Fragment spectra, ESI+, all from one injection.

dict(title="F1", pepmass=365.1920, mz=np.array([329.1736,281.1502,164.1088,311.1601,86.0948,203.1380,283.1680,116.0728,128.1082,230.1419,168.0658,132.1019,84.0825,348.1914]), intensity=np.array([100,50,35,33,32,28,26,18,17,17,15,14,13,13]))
Tentative composition C15H29N2O8+. A better scan would help confirm this. RT 0.9 min.
Peak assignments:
  m/z 128.1082 C7H14NO+
  m/z 132.1019 C6H14NO2+
  m/z 168.0658 C8H10NO3+
  m/z 230.1419 C14H18N2O+•
  m/z 281.1502 C14H21N2O4+ loss of CH8O4
  m/z 283.1680 C14H23N2O4+ loss of CH6O4
  m/z 311.1601 C15H23N2O5+ loss of 3 H2O
  m/z 329.1736 C15H25N2O6+ loss of 2 H2O

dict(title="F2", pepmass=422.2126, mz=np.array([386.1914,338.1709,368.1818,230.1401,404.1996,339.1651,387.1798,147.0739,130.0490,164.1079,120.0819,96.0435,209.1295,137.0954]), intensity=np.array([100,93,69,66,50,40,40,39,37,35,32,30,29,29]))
Losses from the precursor: 2 H2O to 386.1914, 3 H2O to 368.1818. By mass alone: 120.0819 C8H10N+. Possible markers: 120.0819 (phenylalanine immonium). Formula: undetermined. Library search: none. RT 0.9 min.

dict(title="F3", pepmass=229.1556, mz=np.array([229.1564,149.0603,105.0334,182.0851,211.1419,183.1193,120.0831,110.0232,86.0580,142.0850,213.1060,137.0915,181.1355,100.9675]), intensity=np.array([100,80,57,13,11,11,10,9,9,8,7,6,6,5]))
Tentative composition C11H21N2O3+. A better scan would help confirm this. RT 0.9 min.

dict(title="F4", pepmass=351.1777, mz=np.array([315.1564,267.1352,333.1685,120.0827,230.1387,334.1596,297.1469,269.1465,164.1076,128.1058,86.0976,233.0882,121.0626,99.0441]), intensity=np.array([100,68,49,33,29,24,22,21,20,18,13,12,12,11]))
Tentative composition C14H27N2O8+. RT 1.0 min.
Peak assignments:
  m/z 86.0976 C5H12N+
  m/z 99.0441 C5H7O2+
  m/z 164.1076 C10H14NO+
  m/z 230.1387 C11H20NO4+
  m/z 267.1352 C13H19N2O4+ loss of CH8O4
  m/z 297.1469 C14H21N2O5+ loss of 3 H2O
  m/z 315.1564 C14H23N2O6+ loss of 2 H2O
  m/z 333.1685 C14H25N2O7+ loss of H2O

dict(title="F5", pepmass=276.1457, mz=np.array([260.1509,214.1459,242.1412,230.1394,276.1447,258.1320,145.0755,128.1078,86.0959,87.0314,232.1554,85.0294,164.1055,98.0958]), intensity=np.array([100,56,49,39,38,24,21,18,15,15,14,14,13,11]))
Tentative composition C12H22NO6+. RT 1.0 min.

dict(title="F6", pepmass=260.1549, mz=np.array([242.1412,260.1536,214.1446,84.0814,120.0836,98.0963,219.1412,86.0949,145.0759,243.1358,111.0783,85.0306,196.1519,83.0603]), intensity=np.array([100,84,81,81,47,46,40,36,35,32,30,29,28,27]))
By mass alone: 84.0814 C5H10N+, 83.0603 C4H7N2+. Possible markers: 84.0814 (lysine or pipecolate immonium). Formula: undetermined. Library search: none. RT 1.1 min.

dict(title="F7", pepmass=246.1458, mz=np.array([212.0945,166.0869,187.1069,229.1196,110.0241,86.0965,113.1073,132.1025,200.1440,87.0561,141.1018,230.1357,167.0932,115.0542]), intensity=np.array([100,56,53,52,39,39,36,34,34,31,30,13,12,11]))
Likely formula C10H19N3O4 ([M+H]+, ion C10H20N3O4+). Class: Carboxylic acids and derivatives. RT 1.1 min.
Peak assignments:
  m/z 86.0965 C5H12N+
  m/z 87.0561 C3H7N2O+
  m/z 110.0241 C5H4NO2+
  m/z 113.1073 C6H13N2+
  m/z 115.0542 C9H7+
  m/z 132.1025 C6H14NO2+
  m/z 141.1018 C7H13N2O+
  m/z 166.0869 C9H12NO2+ loss of CH8N2O2
  m/z 229.1196 C10H17N2O4+ loss of NH3
Structure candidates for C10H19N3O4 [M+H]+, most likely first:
  Asparaginyl-Isoleucine, CCC(C)C(NC(=O)C(N)CC(N)=O)C(=O)O, p=18%
  Asn-Leu, CC(C)CC(NC(=O)C(N)CC(N)=O)C(=O)O, p=4%
  none of these, p=78%

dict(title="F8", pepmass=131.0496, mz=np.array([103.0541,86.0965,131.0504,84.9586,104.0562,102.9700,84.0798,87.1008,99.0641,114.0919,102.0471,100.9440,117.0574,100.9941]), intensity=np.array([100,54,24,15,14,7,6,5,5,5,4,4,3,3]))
Losses from the precursor: CO to 103.0541. By mass alone: 103.0541 C8H7+. Formula: undetermined. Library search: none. RT 1.1 min.

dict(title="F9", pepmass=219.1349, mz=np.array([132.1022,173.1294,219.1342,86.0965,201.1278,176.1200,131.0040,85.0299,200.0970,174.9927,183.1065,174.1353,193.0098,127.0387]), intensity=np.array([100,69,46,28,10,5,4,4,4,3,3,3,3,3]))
[M+H]+ of C9H18N2O4; a weak lead is Serylleucine, CC(C)CC(NC(=O)C(N)CO)C(=O)O or something close to it. Class: Carboxylic acids and derivatives. A better scan would help confirm this. RT 1.2 min.
Peak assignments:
  m/z 86.0965 C5H12N+
  m/z 132.1022 C6H14NO2+ loss of C3H5NO2
  m/z 173.1294 C8H17N2O2+ loss of CH2O2
  m/z 219.1342 C9H19N2O4+ precursor
Structure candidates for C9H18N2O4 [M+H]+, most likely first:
  Serylleucine, CC(C)CC(NC(=O)C(N)CO)C(=O)O, p=34%
  CC(C)CC(NC(=O)C(O)CN)C(=O)O, p=3%
  none of these, p=63%

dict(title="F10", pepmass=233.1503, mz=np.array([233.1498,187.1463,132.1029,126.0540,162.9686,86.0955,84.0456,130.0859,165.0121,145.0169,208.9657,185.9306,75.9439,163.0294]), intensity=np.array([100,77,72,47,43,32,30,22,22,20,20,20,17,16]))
Likely formula C10H20N2O4 ([M+H]+, ion C10H21N2O4+). RT 1.2 min.

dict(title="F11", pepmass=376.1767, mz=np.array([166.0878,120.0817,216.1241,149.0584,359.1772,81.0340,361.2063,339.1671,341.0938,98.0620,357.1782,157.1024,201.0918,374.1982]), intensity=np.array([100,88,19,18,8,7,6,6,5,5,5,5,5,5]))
Tentative composition C20H26NO6+. RT 1.2 min.
Peak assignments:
  m/z 81.0340 C5H5O+
  m/z 120.0817 C8H10N+
  m/z 157.1024 C12H13+
  m/z 166.0878 C9H12NO2+
  m/z 201.0918 C13H13O2+
  m/z 216.1241 C10H18NO4+

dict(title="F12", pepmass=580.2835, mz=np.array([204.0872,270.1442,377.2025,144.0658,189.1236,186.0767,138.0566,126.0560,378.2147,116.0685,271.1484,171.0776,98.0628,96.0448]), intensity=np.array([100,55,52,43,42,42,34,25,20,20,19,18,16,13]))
Tentative composition C23H42N5O12+. RT 1.2 min.
Peak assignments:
  m/z 96.0448 C5H6NO+
  m/z 126.0560 C6H8NO2+
  m/z 144.0658 C6H10NO3+
  m/z 171.0776 C7H11N2O3+
  m/z 186.0767 C8H12NO4+
  m/z 189.1236 C8H17N2O3+
  m/z 204.0872 C8H14NO5+
  m/z 270.1442 C12H20N3O4+
  m/z 377.2025 C15H29N4O7+
  m/z 378.2147 C17H32NO8+
Structure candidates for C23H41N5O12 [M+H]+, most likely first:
  CC(=O)NC1C(OCCCCCCNC(=O)CC(N)C(=O)NCC(=O)NC(CO)C(=O)O)OC(CO)C(O)C1O, p=10%
  none of these, p=90%

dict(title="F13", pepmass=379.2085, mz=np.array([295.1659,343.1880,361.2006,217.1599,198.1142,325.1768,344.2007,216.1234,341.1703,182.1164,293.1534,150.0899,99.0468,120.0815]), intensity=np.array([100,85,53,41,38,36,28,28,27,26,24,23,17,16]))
Likely formula C16H30N2O8 ([M+H]+, ion C16H31N2O8+). Class: Carboxylic acids and derivatives. A better scan would help confirm this. RT 1.2 min.
Peak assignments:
  m/z 120.0815 C8H10N+
  m/z 198.1142 C10H16NO3+
  m/z 216.1234 C10H18NO4+
  m/z 217.1599 C15H21O+
  m/z 295.1659 C15H23N2O4+ loss of CH8O4
  m/z 325.1768 C16H25N2O5+ loss of 3 H2O
  m/z 343.1880 C16H27N2O6+ loss of 2 H2O
  m/z 361.2006 C16H29N2O7+ loss of H2O
Structure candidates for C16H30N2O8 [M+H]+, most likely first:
  CC(C)C(NC(=O)C(NCC(=O)C(O)C(O)C(O)CO)C(C)C)C(=O)O (in silico), p=14%
  CC(C)C(NC(=O)C(NCC1(O)OCC(O)C(O)C1O)C(C)C)C(=O)O (in silico), p=4%
  none of these, p=82%

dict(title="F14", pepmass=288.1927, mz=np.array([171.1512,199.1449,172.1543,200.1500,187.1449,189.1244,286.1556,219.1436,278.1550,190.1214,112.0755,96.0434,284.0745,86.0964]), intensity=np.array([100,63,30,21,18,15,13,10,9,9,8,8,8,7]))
Likely formula C13H25N3O4 ([M+H]+, ion C13H26N3O4+). RT 1.3 min.

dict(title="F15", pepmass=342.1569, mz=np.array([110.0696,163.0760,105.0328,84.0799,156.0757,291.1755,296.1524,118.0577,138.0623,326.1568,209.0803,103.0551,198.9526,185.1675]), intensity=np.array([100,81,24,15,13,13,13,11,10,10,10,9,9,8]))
Tentative composition C17H20N5O3+. A better scan would help confirm this. RT 1.4 min.

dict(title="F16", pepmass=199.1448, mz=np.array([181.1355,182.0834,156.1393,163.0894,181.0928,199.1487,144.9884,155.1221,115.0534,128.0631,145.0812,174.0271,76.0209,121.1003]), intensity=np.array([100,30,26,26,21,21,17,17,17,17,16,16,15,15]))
Tentative composition C10H19N2O2+. Some main peaks are unassigned, so the spectrum may be mixed. RT 1.4 min.

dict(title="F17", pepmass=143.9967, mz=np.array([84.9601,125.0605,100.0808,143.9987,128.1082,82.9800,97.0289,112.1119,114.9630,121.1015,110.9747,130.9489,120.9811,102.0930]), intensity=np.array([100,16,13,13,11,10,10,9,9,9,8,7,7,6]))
Formula: undetermined. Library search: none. RT 1.5 min.

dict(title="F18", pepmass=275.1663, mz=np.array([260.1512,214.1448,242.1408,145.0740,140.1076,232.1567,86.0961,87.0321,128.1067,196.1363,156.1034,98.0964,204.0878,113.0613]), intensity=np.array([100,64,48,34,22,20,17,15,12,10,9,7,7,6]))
Formula: undetermined. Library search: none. RT 1.6 min.

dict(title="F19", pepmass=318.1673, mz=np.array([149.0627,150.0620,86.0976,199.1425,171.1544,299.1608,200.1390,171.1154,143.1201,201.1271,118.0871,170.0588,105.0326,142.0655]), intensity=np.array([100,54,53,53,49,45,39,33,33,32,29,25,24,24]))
Tentative composition C13H24N3O6+. The call may need more than this one scan. RT 1.7 min.

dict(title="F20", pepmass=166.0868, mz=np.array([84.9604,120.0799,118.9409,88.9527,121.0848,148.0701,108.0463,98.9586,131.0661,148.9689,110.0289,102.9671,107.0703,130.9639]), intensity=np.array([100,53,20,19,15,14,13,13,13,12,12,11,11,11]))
Likely formula C9H11NO2 ([M+H]+, ion C9H12NO2+). Some main peaks are unassigned, so the spectrum may be mixed. RT 1.7 min.

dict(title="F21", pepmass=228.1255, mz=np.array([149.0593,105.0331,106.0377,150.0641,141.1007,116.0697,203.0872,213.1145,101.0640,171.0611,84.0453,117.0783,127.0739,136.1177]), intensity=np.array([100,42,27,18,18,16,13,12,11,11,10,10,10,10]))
Tentative composition C11H18NO4+. A better scan would help confirm this. RT 1.7 min.
Peak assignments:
  m/z 84.0453 C4H6NO+
  m/z 105.0331 C7H5O+
  m/z 149.0593 C9H9O2+ loss of C2H9NO2

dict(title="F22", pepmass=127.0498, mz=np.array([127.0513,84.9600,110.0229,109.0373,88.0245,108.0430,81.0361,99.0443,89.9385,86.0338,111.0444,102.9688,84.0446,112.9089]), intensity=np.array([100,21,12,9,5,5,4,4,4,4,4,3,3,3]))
Tentative composition C5H7N2O2+. A better scan would help confirm this. RT 1.8 min.

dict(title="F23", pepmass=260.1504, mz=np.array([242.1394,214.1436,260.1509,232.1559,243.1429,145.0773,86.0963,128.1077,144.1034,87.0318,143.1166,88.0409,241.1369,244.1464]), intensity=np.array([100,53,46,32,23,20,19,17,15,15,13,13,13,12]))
Likely formula C12H21NO5 ([M+H]+, ion C12H22NO5+). RT 1.8 min.
Peak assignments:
  m/z 86.0963 C5H12N+
  m/z 128.1077 C7H14NO+
  m/z 144.1034 C7H14NO2+
  m/z 214.1436 C11H20NO3+ loss of CH2O2
  m/z 232.1559 C11H22NO4+ loss of CO
  m/z 242.1394 C12H20NO4+ loss of H2O
  m/z 260.1509 C12H22NO5+ precursor

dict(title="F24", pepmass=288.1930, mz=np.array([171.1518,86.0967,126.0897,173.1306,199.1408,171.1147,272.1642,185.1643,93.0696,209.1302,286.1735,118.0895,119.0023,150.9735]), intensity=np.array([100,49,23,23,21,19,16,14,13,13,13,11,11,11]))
By mass alone: 93.0696 C7H9+, 86.0967 C5H12N+. Possible markers: 86.0967 (leucine or isoleucine immonium). Formula: undetermined. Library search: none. RT 1.9 min.

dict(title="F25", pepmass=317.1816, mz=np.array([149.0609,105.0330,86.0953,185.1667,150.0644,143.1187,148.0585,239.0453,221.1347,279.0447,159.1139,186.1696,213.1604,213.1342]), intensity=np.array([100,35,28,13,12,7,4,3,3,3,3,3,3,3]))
Tentative composition C13H25N4O5+. The call may need more than this one scan. RT 2.0 min.
Peak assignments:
  m/z 105.0330 C7H5O+
  m/z 143.1187 C7H15N2O+
  m/z 149.0609 C9H9O2+
  m/z 185.1667 C10H21N2O+

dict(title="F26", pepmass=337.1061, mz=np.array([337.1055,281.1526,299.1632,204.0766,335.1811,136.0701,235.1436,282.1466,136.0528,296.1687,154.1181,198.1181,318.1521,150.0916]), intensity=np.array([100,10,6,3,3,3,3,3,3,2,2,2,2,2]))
Tentative composition C18H18NaO5+. Another ion of the same compound would help confirm this. RT 2.0 min.

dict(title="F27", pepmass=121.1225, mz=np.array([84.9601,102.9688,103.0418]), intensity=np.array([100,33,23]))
The ion is C6H17O2+. Another ion of the same compound would help confirm this. Some main peaks are unassigned, so the spectrum may be mixed. RT 2.0 min.

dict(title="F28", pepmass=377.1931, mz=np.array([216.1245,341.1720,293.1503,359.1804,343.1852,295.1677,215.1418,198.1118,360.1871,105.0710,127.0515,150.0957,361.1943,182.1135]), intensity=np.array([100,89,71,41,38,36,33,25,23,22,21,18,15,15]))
Tentative composition C16H29N2O8+. The call may need more than this one scan. RT 2.1 min.
Peak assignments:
  m/z 105.0710 C8H9+
  m/z 127.0515 C5H7N2O2+
  m/z 216.1245 C10H18NO4+
  m/z 293.1503 C15H21N2O4+ loss of CH8O4
  m/z 295.1677 C15H23N2O4+ loss of CH6O4
  m/z 341.1720 C16H25N2O6+ loss of 2 H2O
  m/z 359.1804 C16H27N2O7+ loss of H2O

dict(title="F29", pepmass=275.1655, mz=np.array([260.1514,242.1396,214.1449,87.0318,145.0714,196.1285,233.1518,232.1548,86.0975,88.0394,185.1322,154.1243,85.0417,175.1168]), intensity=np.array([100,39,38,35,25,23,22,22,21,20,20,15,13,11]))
By mass alone: 86.0975 C5H12N+. Possible markers: 86.0975 (leucine or isoleucine immonium). Formula: undetermined. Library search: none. RT 2.1 min.

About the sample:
Source: Homo sapiens
Acquired on: maXis
Sample metadata: recent antibiotic use: Never; clinical group: rotavirus vaccine responder; material: stool; extract: ethanol extraction
Data set: CMI - UVA Fecal Metabolomics 10.11.2018
